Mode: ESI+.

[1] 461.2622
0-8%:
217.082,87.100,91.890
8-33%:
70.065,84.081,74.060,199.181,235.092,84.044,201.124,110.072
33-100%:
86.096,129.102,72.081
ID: C20H37N4O8+; most likely C20H36N4O8 as [M+H]+. No structure assigned. Likely class: Polypeptides. A better scan would help confirm this. (p = 0.84). RT 74 s.
Annotated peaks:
70.065: C4H8N+
72.081: C4H10N+
74.060: C3H8NO+
84.044: C4H6NO+
84.081: C5H10N+
86.096: C5H12N+
110.072: C5H8N3+
129.102: C6H13N2O+
199.181: C11H23N2O+
201.124: C9H17N2O3+
217.082: C8H13N2O5+
235.092: C8H15N2O6+

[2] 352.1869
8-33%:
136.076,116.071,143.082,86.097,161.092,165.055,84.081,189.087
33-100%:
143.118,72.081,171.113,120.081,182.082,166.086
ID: [M+H]+ of C17H25N3O5; a weak lead is Ala-Val-Tyr, CC(N)C(=O)NC(C(=O)NC(Cc1ccc(O)cc1)C(=O)O)C(C)C or something close to it. Likely class: Polypeptides. (p = 0.50). RT 75 s.
Annotated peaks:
72.081: C4H10N+
84.081: C5H10N+
86.097: C5H12N+
116.071: C5H10NO2+
120.081: C8H10N+
136.076: C8H10NO+
143.082: C6H11N2O2+
143.118: C7H15N2O+
161.092: C6H13N2O3+
165.055: C9H9O3+
166.086: C9H12NO2+
171.113: C8H15N2O2+
182.082: C9H12NO3+
189.087: C7H13N2O4+
Candidates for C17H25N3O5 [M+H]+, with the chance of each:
Ala-Val-Tyr, CC(N)C(=O)NC(C(=O)NC(Cc1ccc(O)cc1)C(=O)O)C(C)C 50%
Val-Ala-Tyr, CC(NC(=O)C(N)C(C)C)C(=O)NC(Cc1ccc(O)cc1)C(=O)O 10%
Gly-Leu-Tyr, CC(C)CC(NC(=O)CN)C(=O)NC(Cc1ccc(O)cc1)C(=O)O 8%
something else 32%

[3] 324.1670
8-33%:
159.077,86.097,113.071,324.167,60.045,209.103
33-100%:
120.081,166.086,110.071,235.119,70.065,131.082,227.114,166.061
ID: C14H22N5O4+; most likely C14H21N5O4 as [M+H]+. No structure assigned. (p = 0.73). RT 75 s.
Annotated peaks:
60.045: C2H6NO+
70.065: C4H8N+
86.097: C5H12N+
110.071: C5H8N3+
113.071: C5H9N2O+
120.081: C8H10N+
131.082: C5H11N2O2+
159.077: C6H11N2O3+
166.061: C7H8N3O2+
166.086: C9H12NO2+
209.103: C9H13N4O2+
227.114: C9H15N4O3+ (C5H7NO lost)
235.119: C11H15N4O2+ (C3H7NO2 lost)
324.167: C14H22N5O4+ precursor
Candidates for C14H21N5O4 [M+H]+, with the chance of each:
CC(NC(=O)C(Cc1cnc[nH]1)NC(=O)C1CCCN1)C(=O)O 6%
CC(NC(=O)C1CCCN1C(=O)C(N)Cc1cnc[nH]1)C(=O)O 5%
something else 89%

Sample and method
Organisms in the study include: Bacteroides vulgatus ATCC 8482, Bacteroides uniformis, Bacteroides salanitronis DSM 18170, Bacteroides massiliensis
Instrument: Q Exactive
Preparation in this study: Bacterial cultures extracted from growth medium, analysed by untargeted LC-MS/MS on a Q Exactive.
Sample: treatment: no bile acids (control); strain: Fusobacterium mortiferum; time: 0 h; material: bacterial culture
Dataset: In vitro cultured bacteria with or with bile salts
